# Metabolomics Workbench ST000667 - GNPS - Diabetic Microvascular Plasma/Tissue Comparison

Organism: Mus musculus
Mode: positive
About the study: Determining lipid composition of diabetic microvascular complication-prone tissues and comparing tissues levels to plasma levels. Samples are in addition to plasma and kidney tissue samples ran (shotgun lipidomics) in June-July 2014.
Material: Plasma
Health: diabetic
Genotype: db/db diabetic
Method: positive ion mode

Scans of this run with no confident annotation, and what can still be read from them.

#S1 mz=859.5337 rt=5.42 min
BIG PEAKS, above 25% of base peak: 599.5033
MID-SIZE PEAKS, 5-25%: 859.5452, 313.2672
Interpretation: Probably PI 36:4, C45H79O13P, as [M+H]+.

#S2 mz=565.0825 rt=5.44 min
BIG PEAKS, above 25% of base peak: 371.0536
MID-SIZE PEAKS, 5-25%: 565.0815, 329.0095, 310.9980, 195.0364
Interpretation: Tentative formulas, best first: C16H27N2O16P2+ 0.32. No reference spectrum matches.

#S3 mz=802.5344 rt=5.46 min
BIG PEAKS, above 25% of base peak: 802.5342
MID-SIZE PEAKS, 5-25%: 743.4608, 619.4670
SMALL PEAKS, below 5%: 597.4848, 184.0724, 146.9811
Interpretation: Precursor loses C3H9N to 743.4608. Peaks explained: 743.4608 C41H69NaO8P+, 146.9811 C2H5NaO4P+. Probably PC 36:5, C44H78NO8P, as [M+Na]+.

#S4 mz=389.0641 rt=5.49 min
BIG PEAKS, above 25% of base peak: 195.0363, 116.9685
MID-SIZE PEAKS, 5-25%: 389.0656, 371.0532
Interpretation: The ion at 195.0363 would be the monomer if this is a proton-bound dimer. No confident formula. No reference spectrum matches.

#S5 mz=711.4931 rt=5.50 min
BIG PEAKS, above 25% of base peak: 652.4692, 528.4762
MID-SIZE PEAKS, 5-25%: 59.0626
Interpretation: Ion formula probably C42H67N2O7+. Another ion of the same compound would help confirm this.

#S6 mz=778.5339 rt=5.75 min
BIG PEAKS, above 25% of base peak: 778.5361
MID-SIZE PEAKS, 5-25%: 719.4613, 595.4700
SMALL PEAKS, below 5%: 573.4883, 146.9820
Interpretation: Precursor loses C3H9N to 719.4613. Fragments: 719.4613 C39H69NaO8P+, 146.9820 C2H5NaO4P+. Ion formula probably C42H78NNaO8P+.

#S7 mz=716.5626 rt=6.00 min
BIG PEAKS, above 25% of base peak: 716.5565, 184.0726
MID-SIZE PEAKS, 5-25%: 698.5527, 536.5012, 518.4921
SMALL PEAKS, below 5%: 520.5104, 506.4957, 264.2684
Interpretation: Precursor loses H2O to 698.5527, C6H12O6 to 536.5012. No confident formula. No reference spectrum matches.

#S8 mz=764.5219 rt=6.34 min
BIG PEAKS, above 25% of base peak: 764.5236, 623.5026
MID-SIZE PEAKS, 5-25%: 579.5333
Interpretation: Precursor loses C2H8NO4P to 623.5026. Composition C43H75NO8P+; not identified further.

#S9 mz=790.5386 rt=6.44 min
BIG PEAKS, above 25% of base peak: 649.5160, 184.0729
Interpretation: Ion formula probably C45H77NO8P+.

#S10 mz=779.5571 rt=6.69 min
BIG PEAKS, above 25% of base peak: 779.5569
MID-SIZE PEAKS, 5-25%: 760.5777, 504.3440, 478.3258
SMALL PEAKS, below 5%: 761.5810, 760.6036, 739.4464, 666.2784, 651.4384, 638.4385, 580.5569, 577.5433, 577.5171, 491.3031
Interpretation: Ion formula probably C43H81NaO8P+. Another ion of the same compound would help confirm this.

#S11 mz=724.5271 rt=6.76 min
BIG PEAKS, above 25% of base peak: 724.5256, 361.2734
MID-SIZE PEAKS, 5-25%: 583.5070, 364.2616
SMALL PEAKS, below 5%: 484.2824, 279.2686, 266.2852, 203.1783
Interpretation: Peaks explained: 583.5070 C39H67O3+, 364.2616 C18H39NO4P+, 361.2734 C23H37O3+. Tentatively the lipid PE O-36:5 (C41H74NO7P, [M+H]+).

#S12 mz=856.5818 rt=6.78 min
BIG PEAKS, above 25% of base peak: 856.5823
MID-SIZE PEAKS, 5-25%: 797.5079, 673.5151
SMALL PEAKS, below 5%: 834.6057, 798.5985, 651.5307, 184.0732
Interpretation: Precursor loses C3H9N to 797.5079. Ion C48H84NNaO8P+, likely [M+Na]+ of C48H84NO8P; structure open. Likely class: Glycerophospholipids.

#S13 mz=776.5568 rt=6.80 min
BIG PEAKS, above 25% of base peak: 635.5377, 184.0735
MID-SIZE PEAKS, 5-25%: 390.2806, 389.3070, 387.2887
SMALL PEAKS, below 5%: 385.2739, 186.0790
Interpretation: Precursor loses C2H8NO4P to 635.5377. Main product ions: 387.2887 C25H39O3+, 184.0735 C5H15NO4P+. Composition C45H79NO7P+; not identified further.

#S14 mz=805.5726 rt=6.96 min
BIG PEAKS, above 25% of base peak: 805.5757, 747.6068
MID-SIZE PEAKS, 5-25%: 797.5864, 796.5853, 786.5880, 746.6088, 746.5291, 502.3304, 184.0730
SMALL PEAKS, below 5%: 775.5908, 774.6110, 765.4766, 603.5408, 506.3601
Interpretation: Ion formula probably C45H83NaO8P+. Another ion of the same compound would help confirm this.

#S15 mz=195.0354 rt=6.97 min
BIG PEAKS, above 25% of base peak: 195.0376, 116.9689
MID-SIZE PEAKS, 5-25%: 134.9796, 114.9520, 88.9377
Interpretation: Likely inorganic or metal-containing ion.

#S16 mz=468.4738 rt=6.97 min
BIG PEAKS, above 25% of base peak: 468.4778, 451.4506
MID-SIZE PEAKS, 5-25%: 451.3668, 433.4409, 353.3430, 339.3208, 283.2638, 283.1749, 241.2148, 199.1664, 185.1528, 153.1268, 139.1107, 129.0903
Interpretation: Precursor loses NH3 to 451.4506, H2O + NH3 to 433.4409. Tentative formulas, best first: C30H62NO2+ 0.71. Assuming C30H62NO2+: peaks explained: 451.4506 C30H59O2+, 353.3430 C23H45O2+, 283.2638 C18H35O2+, 153.1268 C10H17O+. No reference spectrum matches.

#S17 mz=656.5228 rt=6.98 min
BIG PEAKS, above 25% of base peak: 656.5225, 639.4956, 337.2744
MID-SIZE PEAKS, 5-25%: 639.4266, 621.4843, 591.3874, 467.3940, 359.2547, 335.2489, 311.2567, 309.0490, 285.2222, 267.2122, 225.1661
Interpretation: Composition C41H70NO5+; not identified further. Likely class: Glycerolipids. A better scan would help confirm this.

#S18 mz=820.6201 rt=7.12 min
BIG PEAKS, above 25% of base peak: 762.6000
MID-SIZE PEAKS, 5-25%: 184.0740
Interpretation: Ion formula probably C48H87NO7P+. A better scan would help confirm this. Much of the strong signal is not assigned to this ion.

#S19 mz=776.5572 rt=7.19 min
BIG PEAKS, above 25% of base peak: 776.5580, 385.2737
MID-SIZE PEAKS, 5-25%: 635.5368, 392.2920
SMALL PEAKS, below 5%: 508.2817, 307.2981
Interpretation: Assigned ions: 508.2817 C27H43NO6P+, 392.2920 C20H43NO4P+. Tentatively the lipid PE O-40:7 (C45H78NO7P, [M+H]+).

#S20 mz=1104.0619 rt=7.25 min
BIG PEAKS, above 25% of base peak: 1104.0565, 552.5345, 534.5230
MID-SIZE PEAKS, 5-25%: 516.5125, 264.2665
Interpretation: Ion formula probably C70H139N2O6+. Much of the strong signal is not assigned to this ion.

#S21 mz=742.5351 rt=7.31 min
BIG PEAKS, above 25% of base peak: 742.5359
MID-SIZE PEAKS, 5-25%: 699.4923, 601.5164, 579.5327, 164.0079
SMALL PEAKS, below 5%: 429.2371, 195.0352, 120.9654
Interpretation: Precursor loses C2H8NO4P to 601.5164. Peaks explained: 699.4923 C37H73NaO8P+, 601.5164 C37H70NaO4+, 164.0079 C2H8NNaO4P+. Tentatively the lipid PE 34:0 (C39H78NO8P, [M+Na]+).

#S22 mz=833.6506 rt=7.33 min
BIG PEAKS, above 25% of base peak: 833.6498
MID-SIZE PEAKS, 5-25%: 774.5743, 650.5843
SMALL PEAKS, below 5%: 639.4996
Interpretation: Probably SM 42:3;O2, C47H91N2O6P, as [M+Na]+.

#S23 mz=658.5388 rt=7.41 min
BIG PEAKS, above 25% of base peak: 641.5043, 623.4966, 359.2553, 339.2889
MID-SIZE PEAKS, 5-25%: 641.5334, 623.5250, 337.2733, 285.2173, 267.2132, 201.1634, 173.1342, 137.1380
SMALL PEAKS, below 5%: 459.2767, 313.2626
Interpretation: No confident formula. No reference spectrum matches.

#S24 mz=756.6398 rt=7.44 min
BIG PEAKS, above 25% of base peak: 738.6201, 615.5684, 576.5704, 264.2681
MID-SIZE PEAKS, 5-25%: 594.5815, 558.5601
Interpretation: Peaks explained: 615.5684 C41H75O3+, 594.5815 C38H76NO3+, 576.5704 C38H74NO2+, 558.5601 C38H72NO+, 264.2681 C18H34N+. Composition C44H86NO8+; not identified further. Likely class: Sphingolipids.

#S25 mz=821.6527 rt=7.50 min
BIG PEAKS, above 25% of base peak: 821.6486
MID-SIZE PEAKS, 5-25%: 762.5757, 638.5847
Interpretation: Probably SM 41:2;O2, C46H91N2O6P, as [M+Na]+.

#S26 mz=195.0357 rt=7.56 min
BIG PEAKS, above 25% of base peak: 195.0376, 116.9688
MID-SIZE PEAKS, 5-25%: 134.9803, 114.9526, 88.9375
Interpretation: Likely inorganic or metal-containing ion.

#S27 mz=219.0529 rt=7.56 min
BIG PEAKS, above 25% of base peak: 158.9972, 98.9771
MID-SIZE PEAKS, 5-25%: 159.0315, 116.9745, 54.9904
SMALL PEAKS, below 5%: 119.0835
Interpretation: Likely metal adduct ion.

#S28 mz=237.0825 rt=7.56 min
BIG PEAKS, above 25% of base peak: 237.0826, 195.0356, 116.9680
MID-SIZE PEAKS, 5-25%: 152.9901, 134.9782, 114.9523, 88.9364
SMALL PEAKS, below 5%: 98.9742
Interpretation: Reads as calcium adduct ion (CaC8H21O3S+).

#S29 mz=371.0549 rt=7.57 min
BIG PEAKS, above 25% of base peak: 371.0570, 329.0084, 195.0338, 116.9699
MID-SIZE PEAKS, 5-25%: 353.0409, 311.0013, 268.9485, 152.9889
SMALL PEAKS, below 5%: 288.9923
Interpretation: Precursor loses C3H6 to 329.0084. Tentative formulas, best first: C15H16FN2O4S2+ 0.38. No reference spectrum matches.
